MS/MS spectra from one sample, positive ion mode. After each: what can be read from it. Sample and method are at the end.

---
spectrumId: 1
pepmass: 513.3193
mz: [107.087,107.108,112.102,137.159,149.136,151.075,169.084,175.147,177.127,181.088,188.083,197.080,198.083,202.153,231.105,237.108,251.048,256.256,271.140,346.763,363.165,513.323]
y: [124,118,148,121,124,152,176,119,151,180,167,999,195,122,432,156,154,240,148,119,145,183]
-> By mass alone: 107.087 C8H11+. Formula: undetermined. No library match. Retention time: 8.4 min.

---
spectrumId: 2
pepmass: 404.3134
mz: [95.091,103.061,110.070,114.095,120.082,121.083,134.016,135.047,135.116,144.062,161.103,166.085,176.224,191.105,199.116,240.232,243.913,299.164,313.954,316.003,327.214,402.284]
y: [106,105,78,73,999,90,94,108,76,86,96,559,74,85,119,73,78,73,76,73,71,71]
annotation: [null,null,null,null,"C8H10N+",null,null,null,"C10H15+",null,null,"C9H12NO2+",null,"C12H15O2+",null,"C15H30NO+",null,null,null,null,null,null]
-> Likely Phe-C16:0, CCCCCCCCCCCCCCCC(=O)NC(Cc1ccccc1)C(=O)O or a close isomer (C25H41NO3, [M+H]+). Class: Carboxylic acids and derivatives. Retention time: 8.5 min.
Structure candidates for C25H41NO3 [M+H]+, most likely first: Phe-C16:0, CCCCCCCCCCCCCCCC(=O)NC(Cc1ccccc1)C(=O)O, p=0.46; something else, p=0.54

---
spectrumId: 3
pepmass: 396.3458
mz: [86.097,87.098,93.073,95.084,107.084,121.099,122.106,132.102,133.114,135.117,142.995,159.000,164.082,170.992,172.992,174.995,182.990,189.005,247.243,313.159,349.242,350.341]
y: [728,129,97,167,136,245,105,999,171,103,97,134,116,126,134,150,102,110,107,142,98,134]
annotation: ["C5H12N+",null,null,"C7H11+","C8H11+","C9H13+",null,"C6H14NO2+",null,"C10H15+",null,null,null,null,null,null,null,null,"C18H31+",null,null,"C23H44NO+ loss of CH2O2"]
-> A weak lead: FA 18:1 amide of leucine, C24H45NO3, [M+H]+. Retention time: 8.6 min.

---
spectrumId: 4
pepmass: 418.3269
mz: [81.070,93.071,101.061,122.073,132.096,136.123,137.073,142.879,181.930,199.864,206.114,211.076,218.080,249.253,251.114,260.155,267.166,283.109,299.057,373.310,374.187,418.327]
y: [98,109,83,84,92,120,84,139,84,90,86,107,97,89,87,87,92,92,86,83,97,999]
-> Ion formula probably C26H44NO3+. This scan alone may not settle the call. Retention time: 8.6 min.

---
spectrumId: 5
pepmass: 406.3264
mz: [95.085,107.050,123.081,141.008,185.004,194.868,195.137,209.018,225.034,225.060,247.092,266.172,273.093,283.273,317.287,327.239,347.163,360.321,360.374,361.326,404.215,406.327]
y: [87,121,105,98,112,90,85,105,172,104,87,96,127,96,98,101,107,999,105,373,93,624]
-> Ion formula probably C25H44NO3+. This scan alone may not settle the call. Retention time: 8.7 min.

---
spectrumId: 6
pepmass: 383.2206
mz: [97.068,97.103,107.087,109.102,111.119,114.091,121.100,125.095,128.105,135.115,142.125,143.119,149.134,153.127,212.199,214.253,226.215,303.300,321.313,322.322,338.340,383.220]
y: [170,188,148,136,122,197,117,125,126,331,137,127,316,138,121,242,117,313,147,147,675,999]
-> Ion formula probably C24H31O4+. Retention time: 8.7 min.

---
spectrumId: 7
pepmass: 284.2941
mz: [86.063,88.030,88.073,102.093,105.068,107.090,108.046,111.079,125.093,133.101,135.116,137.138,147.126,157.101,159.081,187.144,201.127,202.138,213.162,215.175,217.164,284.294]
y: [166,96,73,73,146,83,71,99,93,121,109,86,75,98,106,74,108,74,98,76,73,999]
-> Ion formula probably C18H38NO+. Retention time: 8.8 min.

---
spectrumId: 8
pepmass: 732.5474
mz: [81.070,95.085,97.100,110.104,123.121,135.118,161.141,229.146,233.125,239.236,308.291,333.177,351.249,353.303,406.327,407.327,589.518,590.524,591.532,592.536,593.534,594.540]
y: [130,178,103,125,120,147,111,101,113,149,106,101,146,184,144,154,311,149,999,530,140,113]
annotation: ["C6H9+","C7H11+","C7H13+",null,null,"C10H15+",null,"C12H21O4+",null,"C16H31O+",null,null,null,"C22H41O3+",null,"C22H48O4P+","C38H69O4+",null,"C38H71O4+",null,"C34H74O5P+",null]
-> Likely formula C40H78NO8P ([M+H]+, ion C40H79NO8P+). Retention time: 8.9 min.

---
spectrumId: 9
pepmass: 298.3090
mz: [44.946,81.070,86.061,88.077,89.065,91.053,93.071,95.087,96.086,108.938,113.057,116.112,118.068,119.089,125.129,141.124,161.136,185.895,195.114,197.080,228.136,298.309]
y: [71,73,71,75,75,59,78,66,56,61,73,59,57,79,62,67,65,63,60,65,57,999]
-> Ion formula probably C19H40NO+. This scan alone may not settle the call. Retention time: 9.0 min.

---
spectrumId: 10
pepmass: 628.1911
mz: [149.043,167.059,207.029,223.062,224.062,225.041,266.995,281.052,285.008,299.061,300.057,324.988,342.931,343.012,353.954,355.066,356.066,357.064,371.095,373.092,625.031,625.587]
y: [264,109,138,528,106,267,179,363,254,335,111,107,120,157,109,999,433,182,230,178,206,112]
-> Formula: undetermined. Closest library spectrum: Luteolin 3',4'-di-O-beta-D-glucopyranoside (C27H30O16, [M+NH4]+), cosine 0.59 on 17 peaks; too weak to name it. Retention time: 9.2 min.

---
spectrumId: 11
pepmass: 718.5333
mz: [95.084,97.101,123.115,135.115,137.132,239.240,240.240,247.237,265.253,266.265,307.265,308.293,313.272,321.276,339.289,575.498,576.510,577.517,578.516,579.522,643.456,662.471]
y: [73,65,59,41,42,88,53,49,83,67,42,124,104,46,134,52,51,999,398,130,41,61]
annotation: ["C7H11+","C7H13+","C9H15+",null,"C10H17+","C16H31O+",null,null,"C18H33O+",null,"C20H35O2+","C20H38NO+","C19H37O3+","C21H37O2+","C21H39O3+",null,"C33H71NO4P+","C37H69O4+","C36H68NO4+",null,null,"C35H69NO8P+ loss of C4H8"]
-> Likely formula C39H76NO8P ([M+H]+, ion C39H77NO8P+). Class: Glycerophospholipids. Retention time: 9.2 min.

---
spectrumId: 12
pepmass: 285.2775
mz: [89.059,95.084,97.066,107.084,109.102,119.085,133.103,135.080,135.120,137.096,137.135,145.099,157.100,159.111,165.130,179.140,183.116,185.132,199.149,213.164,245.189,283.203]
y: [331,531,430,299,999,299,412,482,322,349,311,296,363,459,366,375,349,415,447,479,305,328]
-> Ion formula probably C18H37O2+. Much of the strong signal is not assigned to this ion. Retention time: 9.3 min.

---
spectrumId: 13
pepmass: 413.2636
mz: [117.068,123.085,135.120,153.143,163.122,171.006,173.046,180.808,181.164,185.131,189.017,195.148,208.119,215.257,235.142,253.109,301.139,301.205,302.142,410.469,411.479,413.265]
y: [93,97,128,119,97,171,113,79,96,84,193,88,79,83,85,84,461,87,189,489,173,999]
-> Ion formula probably C24H38NaO4+. This scan alone may not settle the call. Retention time: 9.4 min.

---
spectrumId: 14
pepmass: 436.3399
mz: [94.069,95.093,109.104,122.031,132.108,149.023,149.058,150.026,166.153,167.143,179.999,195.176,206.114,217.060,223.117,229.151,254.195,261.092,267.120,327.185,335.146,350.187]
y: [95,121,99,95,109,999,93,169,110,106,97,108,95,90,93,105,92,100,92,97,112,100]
annotation: [null,null,null,null,null,"C8H5O3+",null,null,null,"C11H19O+",null,"C13H23O+",null,null,null,null,null,null,null,null,null,null]
-> Ion formula probably C26H46NO4+. This scan alone may not settle the call. Retention time: 9.5 min.
Structure candidates for C26H42O4 [M+NH4]+, most likely first: Diisononyl phthalate, CC(C)CCCCCCOC(=O)c1ccccc1C(=O)OCCCCCCC(C)C, p=0.13; Octyl decyl phthalate, CCCCCCCCCCOC(=O)c1ccccc1C(=O)OCCCCCCCC, p=0.05; Dinonyl phthalate, CCCCCCCCCOC(=O)c1ccccc1C(=O)OCCCCCCCCC, p=0.05; something else, p=0.77

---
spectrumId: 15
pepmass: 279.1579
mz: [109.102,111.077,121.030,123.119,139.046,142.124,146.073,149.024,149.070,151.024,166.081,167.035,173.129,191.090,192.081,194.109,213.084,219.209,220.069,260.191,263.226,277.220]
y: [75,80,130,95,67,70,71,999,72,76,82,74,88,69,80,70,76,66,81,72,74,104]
annotation: ["C8H13+",null,"C7H5O2+","C9H15+",null,null,null,"C8H5O3+",null,null,null,"C8H7O4+",null,null,null,null,null,null,null,null,null,null]
-> Tentatively Dibutyl phthalate, CCCCOC(=O)c1ccccc1C(=O)OCCCC or a related isomer (C16H22O4, [M+H]+). Class: Benzene and substituted derivatives. Retention time: 9.5 min.
Structure candidates for C16H22O4 [M+H]+, most likely first: Diisobutyl phthalate, CC(C)COC(=O)c1ccccc1C(=O)OCC(C)C, p=0.07; Dibutyl phthalate, CCCCOC(=O)c1ccccc1C(=O)OCCCC, p=0.05; Octyl hydrogen phthalate, CCCCCCCCOC(=O)c1ccccc1C(=O)O, p=0.05; something else, p=0.83

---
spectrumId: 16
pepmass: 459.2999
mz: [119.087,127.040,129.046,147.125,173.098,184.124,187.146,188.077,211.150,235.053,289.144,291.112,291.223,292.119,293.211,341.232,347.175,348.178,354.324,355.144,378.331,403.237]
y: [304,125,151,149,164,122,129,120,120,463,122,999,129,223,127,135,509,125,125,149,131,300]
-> Ion formula C28H44O3P+; adduct and structure open. This scan alone may not settle the call. Retention time: 9.6 min.

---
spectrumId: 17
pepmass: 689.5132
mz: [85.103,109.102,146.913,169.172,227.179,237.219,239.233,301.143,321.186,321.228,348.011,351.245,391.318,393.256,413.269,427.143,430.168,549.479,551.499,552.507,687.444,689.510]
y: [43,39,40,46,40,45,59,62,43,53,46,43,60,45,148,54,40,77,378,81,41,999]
annotation: ["C6H13+","C8H13+",null,null,"C17H23+","C16H29O+",null,null,null,null,null,null,"C25H43O3+",null,"C19H42O7P+",null,null,null,null,null,null,"precursor"]
-> Likely formula C38H73O8P ([M+H]+, ion C38H74O8P+). This scan alone may not settle the call. Retention time: 9.6 min.
Structure candidates for C38H73O8P [M+H]+, most likely first: CCCCCCC=CCCCCCCCC(=O)OC(COC(=O)CCCCCCCCCCCCCCC)COP(=O)(O)OCCC, p=0.31; something else, p=0.69

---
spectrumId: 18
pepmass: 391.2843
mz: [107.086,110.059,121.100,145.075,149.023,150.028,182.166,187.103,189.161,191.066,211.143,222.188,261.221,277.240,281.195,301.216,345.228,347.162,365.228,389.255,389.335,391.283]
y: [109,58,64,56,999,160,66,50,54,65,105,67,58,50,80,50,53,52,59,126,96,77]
annotation: ["C8H11+",null,"C9H13+",null,"C8H5O3+",null,null,null,null,null,null,null,"C18H29O+","C15H33O4+",null,"C20H29O2+ loss of C4H10O2",null,null,null,null,null,"precursor"]
-> Tentatively Dioctyl Phthalate, CCCCCCCCOC(=O)c1ccccc1C(=O)OCCCCCCCC or a related isomer (C24H38O4, [M+H]+). Class: Benzene and substituted derivatives. Retention time: 9.6 min.

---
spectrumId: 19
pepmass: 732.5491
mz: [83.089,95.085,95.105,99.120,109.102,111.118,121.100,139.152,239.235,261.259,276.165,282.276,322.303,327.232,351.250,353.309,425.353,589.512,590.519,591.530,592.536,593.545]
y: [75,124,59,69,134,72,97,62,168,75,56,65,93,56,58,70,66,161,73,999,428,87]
annotation: [null,"C7H11+",null,null,"C8H13+","C8H15+","C9H13+",null,"C16H31O+","C19H33+",null,null,null,null,"C21H35O4+",null,null,null,null,null,null,null]
-> Ion formula probably C40H79NO8P+. Class: Glycerophospholipids. Retention time: 9.6 min.

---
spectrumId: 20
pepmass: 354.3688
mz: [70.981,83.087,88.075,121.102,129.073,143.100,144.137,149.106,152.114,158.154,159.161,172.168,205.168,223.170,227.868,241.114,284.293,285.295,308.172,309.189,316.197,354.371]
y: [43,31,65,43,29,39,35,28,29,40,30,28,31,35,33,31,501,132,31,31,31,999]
annotation: [null,"C6H11+","C4H10NO+","C9H13+",null,null,"C8H18NO+",null,null,"C9H20NO+",null,"C10H22NO+",null,null,null,null,"C18H38NO+ loss of C5H10",null,null,null,null,"precursor"]
-> Likely formula C23H47NO ([M+H]+, ion C23H48NO+). This scan alone may not settle the call. Retention time: 9.8 min.

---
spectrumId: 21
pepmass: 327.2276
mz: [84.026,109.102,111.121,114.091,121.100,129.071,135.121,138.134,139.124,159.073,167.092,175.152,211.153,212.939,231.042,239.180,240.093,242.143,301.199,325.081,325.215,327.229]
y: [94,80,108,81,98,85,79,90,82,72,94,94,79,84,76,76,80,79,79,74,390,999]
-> Ion formula probably C20H32NaO2+. This ion alone may not settle the call. Retention time: 10.0 min.

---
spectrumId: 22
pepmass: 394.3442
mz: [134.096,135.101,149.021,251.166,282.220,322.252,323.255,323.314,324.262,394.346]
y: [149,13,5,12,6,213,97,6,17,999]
annotation: ["C9H12N+",null,null,null,null,"C23H32N+ loss of C5H12",null,null,null,"precursor"]
-> [M+H]+ of C28H43N; best candidate, uncertain: DODPA, CC(C)(C)CC(C)(C)c1ccc(Nc2ccc(C(C)(C)CC(C)(C)C)cc2)cc1. Class: Benzene and substituted derivatives. Retention time: 10.1 min.
Structure candidates for C28H43N [M+H]+, most likely first: DODPA, CC(C)(C)CC(C)(C)c1ccc(Nc2ccc(C(C)(C)CC(C)(C)C)cc2)cc1, p=0.69; CCCCCC(C)(C)c1ccc(Nc2ccc(C(C)(C)CCCCC)cc2)cc1, p=0.12; CCC(C)(C)C(C)(C)c1ccc(Nc2ccc(C(C)(C)C(C)(C)CC)cc2)cc1, p=0.04; something else, p=0.15

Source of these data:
Source given for the study: environmental samples
Instrument: maXis
Study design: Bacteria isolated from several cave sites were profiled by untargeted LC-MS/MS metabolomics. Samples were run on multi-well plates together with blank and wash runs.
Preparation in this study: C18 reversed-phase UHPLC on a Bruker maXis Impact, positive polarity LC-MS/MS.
Material: bacterial isolate
Setting: cave
Title: Cave Bacteria Metabolic Profiling
Tags: Cave Bacteria
